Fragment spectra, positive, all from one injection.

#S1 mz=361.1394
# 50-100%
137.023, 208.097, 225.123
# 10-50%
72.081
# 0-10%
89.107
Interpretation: Best ion formula, uncertain: C18H21N2O6+. This scan alone may not settle the call. Retention 357 s.
Annotated peaks: 72.081 C4H10N+; 89.107 C4H13N2+; 137.023 C7H5O3+; 208.097 C11H14NO3+; 225.123 C11H17N2O3+

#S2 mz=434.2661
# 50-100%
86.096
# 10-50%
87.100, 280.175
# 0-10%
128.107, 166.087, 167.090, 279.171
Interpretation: Best ion formula, uncertain: C23H36N3O5+. Retention 354 s.
Annotated peaks: 86.096 C5H12N+; 128.107 C7H14NO+; 166.087 C9H12NO2+; 279.171 C15H23N2O3+

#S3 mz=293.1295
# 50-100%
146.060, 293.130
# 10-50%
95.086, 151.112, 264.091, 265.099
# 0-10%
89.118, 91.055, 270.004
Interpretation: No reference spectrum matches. No confident formula. Losses from the precursor: C2H4 to 265.099. Fragments with one fitting formula: 151.112 C10H15O+, 95.086 C7H11+. Retention 340 s.

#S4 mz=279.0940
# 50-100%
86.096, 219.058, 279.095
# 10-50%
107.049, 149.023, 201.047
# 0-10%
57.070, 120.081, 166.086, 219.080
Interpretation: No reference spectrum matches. No confident formula. Losses from the precursor: C6H6 to 201.047. Fragments with one fitting formula: 166.086 C9H12NO2+, 120.081 C8H10N+, 107.049 C7H7O+, 86.096 C5H12N+, 57.070 C4H9+. Often a marker: 86.096 (leucine or isoleucine immonium); isomers are possible. Retention 355 s.

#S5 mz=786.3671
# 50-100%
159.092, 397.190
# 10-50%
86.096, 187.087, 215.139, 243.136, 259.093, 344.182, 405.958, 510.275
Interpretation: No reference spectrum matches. No confident formula. Fragments with one fitting formula: 159.092 C10H11N2+, 86.096 C5H12N+. Often a marker: 159.092 (tryptophan immonium), 86.096 (leucine or isoleucine immonium); isomers are possible. Retention 345 s.

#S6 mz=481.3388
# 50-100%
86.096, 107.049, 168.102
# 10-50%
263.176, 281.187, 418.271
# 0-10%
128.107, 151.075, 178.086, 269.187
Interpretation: Ion C25H45N4O5+, likely [M+NH4]+ of C25H41N3O5; structure open. Retention 345 s.
Annotated peaks: 86.096 C5H12N+; 107.049 C7H7O+; 128.107 C7H14NO+; 151.075 C9H11O2+; 168.102 C9H14NO2+; 178.086 C10H12NO2+; 263.176 C15H23N2O2+; 269.187 C14H25N2O3+; 281.187 C15H25N2O3+; 418.271 C23H36N3O4+ loss of C2H9NO

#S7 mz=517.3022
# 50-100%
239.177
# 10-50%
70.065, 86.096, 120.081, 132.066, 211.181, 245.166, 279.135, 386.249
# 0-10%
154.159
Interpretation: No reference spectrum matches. No confident formula. Fragments with one fitting formula: 154.159 C10H20N+, 132.066 C5H10NO3+, 120.081 C8H10N+, 86.096 C5H12N+, 70.065 C4H8N+. Often a marker: 70.065 (proline immonium); isomers are possible. Retention 340 s.

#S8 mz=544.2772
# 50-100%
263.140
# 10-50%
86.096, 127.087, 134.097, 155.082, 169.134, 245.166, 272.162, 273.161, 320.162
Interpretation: Ion C27H38N5O7+, likely [M+H]+ of C27H37N5O7; structure open. Retention 337 s.
Annotated peaks: 86.096 C5H12N+; 127.087 C6H11N2O+; 134.097 C9H12N+; 155.082 C7H11N2O2+; 169.134 C9H17N2O+; 263.140 C14H19N2O3+; 273.161 C16H21N2O2+

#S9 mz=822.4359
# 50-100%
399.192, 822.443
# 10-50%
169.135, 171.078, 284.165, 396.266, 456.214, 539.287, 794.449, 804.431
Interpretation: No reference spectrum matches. No confident formula. Retention 357 s.

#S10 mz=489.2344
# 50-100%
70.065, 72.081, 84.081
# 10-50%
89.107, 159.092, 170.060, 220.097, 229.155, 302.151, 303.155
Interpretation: [M+H]+ of C24H32N4O7; best candidate, uncertain: Cepaciachelin, NCCCCNC(=O)C(CCCCNC(=O)c1cccc(O)c1O)NC(=O)c1cccc(O)c1O. Likely class: Benzene and substituted derivatives. This scan alone may not settle the call. Retention 324 s.
Candidates for C24H32N4O7 [M+H]+, with the chance of each: 66% Cepaciachelin, NCCCCNC(=O)C(CCCCNC(=O)c1cccc(O)c1O)NC(=O)c1cccc(O)c1O; 34% other
Annotated peaks: 70.065 C4H8N+; 72.081 C4H10N+; 84.081 C5H10N+; 89.107 C4H13N2+; 159.092 C10H11N2+; 170.060 C11H8NO+; 220.097 C12H14NO3+; 229.155 C11H21N2O3+; 302.151 C18H22O4+•; 303.155 C13H23N2O6+

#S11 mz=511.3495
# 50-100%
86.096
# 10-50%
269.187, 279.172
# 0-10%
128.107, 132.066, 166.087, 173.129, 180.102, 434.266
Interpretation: Best ion formula, uncertain: C26H47N4O6+. Retention 359 s.
Annotated peaks: 86.096 C5H12N+; 128.107 C7H14NO+; 132.066 C5H10NO3+; 166.087 C9H12NO2+; 180.102 C10H14NO2+

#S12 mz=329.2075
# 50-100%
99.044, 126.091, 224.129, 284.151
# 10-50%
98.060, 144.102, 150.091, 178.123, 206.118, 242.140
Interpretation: Best ion formula, uncertain: C16H29N2O5+. Retention 329 s.
Annotated peaks: 98.060 C5H8NO+; 99.044 C5H7O2+; 126.091 C7H12NO+; 144.102 C7H14NO2+; 150.091 C9H12NO+; 178.123 C11H16NO+; 224.129 C12H18NO3+; 242.140 C12H20NO4+ loss of C4H9NO

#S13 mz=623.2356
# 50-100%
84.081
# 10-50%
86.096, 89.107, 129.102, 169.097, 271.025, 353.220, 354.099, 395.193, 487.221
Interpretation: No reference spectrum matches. No confident formula. Fragments with one fitting formula: 169.097 C8H13N2O2+, 129.102 C6H13N2O+, 89.107 C4H13N2+, 86.096 C5H12N+, 84.081 C5H10N+. Often a marker: 86.096 (leucine or isoleucine immonium), 84.081 (lysine or pipecolate immonium); isomers are possible. Retention 320 s.

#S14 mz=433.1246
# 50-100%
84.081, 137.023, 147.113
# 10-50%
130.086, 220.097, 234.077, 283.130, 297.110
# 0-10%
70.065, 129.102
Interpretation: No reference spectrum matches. Tentative formulas, best first: C20H21N2O9+ (87% of fragment height). Top candidate: [M+H]+ of C20H20N2O9. Under C20H21N2O9+: main product ions: 234.077 C12H12NO4+, 220.097 C12H14NO3+, 137.023 C7H5O3+, 130.086 C6H12NO2+, 129.102 C6H13N2O+, 84.081 C5H10N+, 70.065 C4H8N+. Retention 326 s.

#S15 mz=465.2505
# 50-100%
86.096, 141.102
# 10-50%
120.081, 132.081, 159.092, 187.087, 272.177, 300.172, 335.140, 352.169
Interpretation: [M+H]+ of C26H32N4O4; a weak lead is CCC(C)C(N)C(=O)NC(Cc1c[nH]c2ccccc12)C(=O)NC(Cc1ccccc1)C(=O)O or something close to it. Likely class: Polypeptides. Retention 334 s.
Candidates for C26H32N4O4 [M+H]+, with the chance of each: 53% CCC(C)C(N)C(=O)NC(Cc1c[nH]c2ccccc12)C(=O)NC(Cc1ccccc1)C(=O)O; 4% CC(C)CC(N)C(=O)NC(Cc1c[nH]c2ccccc12)C(=O)NC(Cc1ccccc1)C(=O)O; 43% other
Annotated peaks: 86.096 C5H12N+; 120.081 C8H10N+; 132.081 C9H10N+; 141.102 C7H13N2O+; 159.092 C10H11N2+; 187.087 C11H11N2O+; 335.140 C20H19N2O3+; 352.169 C25H22NO+

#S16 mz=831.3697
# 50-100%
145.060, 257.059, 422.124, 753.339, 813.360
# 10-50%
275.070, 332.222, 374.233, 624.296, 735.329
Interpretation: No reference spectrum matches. No confident formula. Losses from the precursor: H2O to 813.360. Fragments with one fitting formula: 145.060 C5H9N2O3+. Retention 343 s.

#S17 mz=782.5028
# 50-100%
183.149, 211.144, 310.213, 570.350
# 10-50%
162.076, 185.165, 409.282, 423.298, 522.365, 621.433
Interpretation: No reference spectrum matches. No confident formula. Fragments with one fitting formula: 162.076 C6H12NO4+. Retention 329 s.

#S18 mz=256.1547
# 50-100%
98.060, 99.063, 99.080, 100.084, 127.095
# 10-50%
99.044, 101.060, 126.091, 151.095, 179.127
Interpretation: Ion C13H22NO4+, likely [M+H]+ of C13H21NO4; structure open. Retention 322 s.
Annotated peaks: 98.060 C5H8NO+; 99.044 C5H7O2+; 99.080 C6H11O+; 101.060 C5H9O2+; 126.091 C7H12NO+; 179.127 C8H19O4+ loss of C5H3N

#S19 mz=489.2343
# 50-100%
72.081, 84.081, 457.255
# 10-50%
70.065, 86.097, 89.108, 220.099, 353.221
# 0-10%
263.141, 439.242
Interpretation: Composition C24H33N4O7+; not identified further. Retention 360 s.
Annotated peaks: 70.065 C4H8N+; 72.081 C4H10N+; 84.081 C5H10N+; 86.097 C5H12N+; 89.108 C4H13N2+; 220.099 C15H12N2+•; 353.221 C22H29N2O2+

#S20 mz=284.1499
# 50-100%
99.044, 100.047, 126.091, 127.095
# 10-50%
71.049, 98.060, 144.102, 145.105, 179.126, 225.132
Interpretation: Composition C14H22NO5+; not identified further. This scan alone may not settle the call. Retention 329 s.
Annotated peaks: 71.049 C4H7O+; 98.060 C5H8NO+; 99.044 C5H7O2+; 126.091 C7H12NO+; 144.102 C7H14NO2+

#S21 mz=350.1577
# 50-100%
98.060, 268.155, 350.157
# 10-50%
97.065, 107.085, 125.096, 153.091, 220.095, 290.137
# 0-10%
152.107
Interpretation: Best ion formula, uncertain: C16H25NNaO6+. Retention 340 s.
Candidates for C16H25NO6 [M+Na]+, with the chance of each: 8% CC(=O)OC(C)C=CC(=O)NC1CC(C)C(CC(=O)O)OC1C (in silico); 3% CC(=O)OCC=C(C)C(=O)NC1OC(CC(=O)O)C(C)CC1C (in silico); 89% other
Annotated peaks: 97.065 C6H9O+; 98.060 C5H8NO+; 107.085 C8H11+; 125.096 C8H13O+; 152.107 C9H14NO+; 153.091 C9H13O2+; 220.095 C10H15NNaO3+; 268.155 C14H22NO4+ loss of C2H3NaO2; 290.137 C14H21NNaO4+ loss of C2H4O2; 350.157 C16H25NNaO6+ precursor

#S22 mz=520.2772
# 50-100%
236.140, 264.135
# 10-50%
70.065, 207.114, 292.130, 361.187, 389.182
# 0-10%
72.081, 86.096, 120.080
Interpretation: Best ion formula, uncertain: C25H38N5O7+. Retention 343 s.
Annotated peaks: 70.065 C4H8N+; 72.081 C4H10N+; 86.096 C5H12N+; 120.080 C8H10N+; 207.114 C11H15N2O2+; 264.135 C13H18N3O3+; 361.187 C18H25N4O4+; 389.182 C19H25N4O5+

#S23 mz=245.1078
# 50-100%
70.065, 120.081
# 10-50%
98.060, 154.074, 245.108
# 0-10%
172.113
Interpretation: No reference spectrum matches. Tentative formulas, best first: C17H13N2+ (47% of fragment height); C9H17N4O2S+ (75% of fragment height). Top candidate: [M+H]+ of C17H12N2. Fragments with one fitting formula: 120.081 C8H10N+, 70.065 C4H8N+. Often a marker: 120.081 (phenylalanine immonium), 70.065 (proline immonium); isomers are possible. Retention 359 s.

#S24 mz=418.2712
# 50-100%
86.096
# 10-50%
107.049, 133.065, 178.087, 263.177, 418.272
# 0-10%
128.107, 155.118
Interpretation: Best ion formula, uncertain: C23H36N3O4+. Another ion of the same compound would help confirm this. Retention 346 s.
Annotated peaks: 86.096 C5H12N+; 107.049 C7H7O+; 128.107 C7H14NO+; 133.065 C9H9O+; 155.118 C8H15N2O+; 178.087 C10H12NO2+; 418.272 C23H36N3O4+ precursor

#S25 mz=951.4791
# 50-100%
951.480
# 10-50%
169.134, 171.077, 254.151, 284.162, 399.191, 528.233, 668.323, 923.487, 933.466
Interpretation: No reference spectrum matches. No confident formula. Losses from the precursor: H2O to 933.466. Fragments with one fitting formula: 171.077 C7H11N2O3+, 169.134 C9H17N2O+. Retention 336 s.

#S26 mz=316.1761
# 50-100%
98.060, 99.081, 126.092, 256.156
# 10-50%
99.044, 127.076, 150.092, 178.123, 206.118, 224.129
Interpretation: Ion C15H26NO6+, likely [M+H]+ of C15H25NO6; structure open. Retention 323 s.
Annotated peaks: 98.060 C5H8NO+; 99.044 C5H7O2+; 99.081 C6H11O+; 126.092 C7H12NO+; 127.076 C7H11O2+; 150.092 C9H12NO+; 178.123 C11H16NO+; 206.118 C12H16NO2+

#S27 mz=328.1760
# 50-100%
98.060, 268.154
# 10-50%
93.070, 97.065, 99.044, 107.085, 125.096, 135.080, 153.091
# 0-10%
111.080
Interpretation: Ion C16H26NO6+, likely [M+H]+ of C16H25NO6; structure open. Retention 340 s.
Candidates for C16H25NO6 [M+H]+, with the chance of each: 13% CC(=O)OC(C)C=CC(=O)NC1CC(C)C(CC(=O)O)OC1C (in silico); 87% other
Annotated peaks: 93.070 C7H9+; 97.065 C6H9O+; 98.060 C5H8NO+; 99.044 C5H7O2+; 107.085 C8H11+; 111.080 C7H11O+; 125.096 C8H13O+; 135.080 C9H11O+; 153.091 C9H13O2+; 268.154 C14H22NO4+ loss of C2H4O2

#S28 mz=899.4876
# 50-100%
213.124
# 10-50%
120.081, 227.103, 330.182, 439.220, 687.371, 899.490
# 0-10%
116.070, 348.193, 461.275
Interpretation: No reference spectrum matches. No confident formula. Fragments with one fitting formula: 120.081 C8H10N+, 116.070 C5H10NO2+. Often a marker: 120.081 (phenylalanine immonium); isomers are possible. Retention 326 s.

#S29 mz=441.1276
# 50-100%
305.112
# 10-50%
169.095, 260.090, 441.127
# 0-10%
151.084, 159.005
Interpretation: [M+Na]+ of C20H22N2O8; best candidate, uncertain: Azotochelin, O=C(NCCCCC(NC(=O)c1cccc(O)c1O)C(=O)O)c1cccc(O)c1O. Likely class: Benzene and substituted derivatives. Retention 330 s.
Candidates for C20H22N2O8 [M+Na]+, with the chance of each: 50% Azotochelin, O=C(NCCCCC(NC(=O)c1cccc(O)c1O)C(=O)O)c1cccc(O)c1O; 50% other
Annotated peaks: 159.005 C7H4NaO3+; 169.095 C6H14N2NaO2+; 260.090 C12H15NNaO4+; 305.112 C13H18N2NaO5+; 441.127 C20H22N2NaO8+ precursor

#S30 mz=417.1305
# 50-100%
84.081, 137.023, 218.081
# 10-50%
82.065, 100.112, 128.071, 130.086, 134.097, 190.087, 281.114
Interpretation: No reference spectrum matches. Tentative formulas, best first: C21H25N2O3S2+ (97% of fragment height); C20H21N2O8+ (98% of fragment height). Fragments with one fitting formula: 134.097 C9H12N+, 130.086 C6H12NO2+, 128.071 C6H10NO2+, 100.112 C6H14N+, 84.081 C5H10N+, 82.065 C5H8N+. Often a marker: 84.081 (lysine or pipecolate immonium); isomers are possible. Retention 330 s.

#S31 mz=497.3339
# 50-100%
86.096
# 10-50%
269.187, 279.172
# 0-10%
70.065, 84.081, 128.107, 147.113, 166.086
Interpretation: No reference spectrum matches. Tentative formulas, best first: C23H50N2O7P+ (96% of fragment height). Fragments with one fitting formula: 86.096 C5H12N+. Often a marker: 86.096 (leucine or isoleucine immonium); isomers are possible. Retention 342 s.

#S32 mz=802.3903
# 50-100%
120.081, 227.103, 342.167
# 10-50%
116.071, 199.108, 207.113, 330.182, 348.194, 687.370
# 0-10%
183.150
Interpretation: Ion C40H52N9O9+, likely [M+H]+ of C40H51N9O9; structure open. This scan alone may not settle the call. Retention 320 s.
Candidates for C40H51N9O9 [M+H]+, with the chance of each: 14% CC(C)C(NC(=O)C(CCC(N)=O)NC(=O)C(Cc1c[nH]c2ccccc12)NC(=O)C1CCCN1C(=O)C(N)Cc1c[nH]c2ccccc12)C(=O)NC(CO)C(=O)O (in silico); 86% other
Annotated peaks: 116.071 C5H10NO2+; 120.081 C8H10N+; 183.150 C10H19N2O+; 199.108 C9H15N2O3+; 207.113 C11H15N2O2+; 330.182 C18H24N3O3+

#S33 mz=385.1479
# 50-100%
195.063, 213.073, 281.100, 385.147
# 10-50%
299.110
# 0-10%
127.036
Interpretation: Likely CC(O)CC(=O)OC(C)CC(=O)OC(C)CC(=O)OC(C)CC(=O)O (C16H26O9, [M+Na]+). Retention 355 s.
Candidates for C16H26O9 [M+Na]+, with the chance of each: 78% CC(O)CC(=O)OC(C)CC(=O)OC(C)CC(=O)OC(C)CC(=O)O; 22% other
Annotated peaks: 127.036 C4H8NaO3+; 195.063 C8H12NaO4+; 213.073 C8H14NaO5+; 281.100 C12H18NaO6+; 299.110 C12H20NaO7+ loss of C4H6O2; 385.147 C16H26NaO9+ precursor

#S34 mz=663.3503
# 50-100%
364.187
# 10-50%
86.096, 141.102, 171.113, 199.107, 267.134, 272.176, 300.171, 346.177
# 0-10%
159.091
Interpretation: Best ion formula, uncertain: C35H47N6O7+. Retention 334 s.
Annotated peaks: 86.096 C5H12N+; 141.102 C7H13N2O+; 159.091 C10H11N2+; 171.113 C8H15N2O2+; 199.107 C9H15N2O3+; 272.176 C16H22N3O+; 300.171 C17H22N3O2+; 346.177 C18H24N3O4+; 364.187 C18H26N3O5+

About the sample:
Sample origin: Burkholderia
Acquired on: Orbitrap ID-X
Study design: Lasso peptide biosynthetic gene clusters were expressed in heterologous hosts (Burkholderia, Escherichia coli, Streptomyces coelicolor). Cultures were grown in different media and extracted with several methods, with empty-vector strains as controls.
Extract: methanol pellet extraction
Medium: 2S4G
Method: Orbitrap ID-X LC-MS/MS
Title: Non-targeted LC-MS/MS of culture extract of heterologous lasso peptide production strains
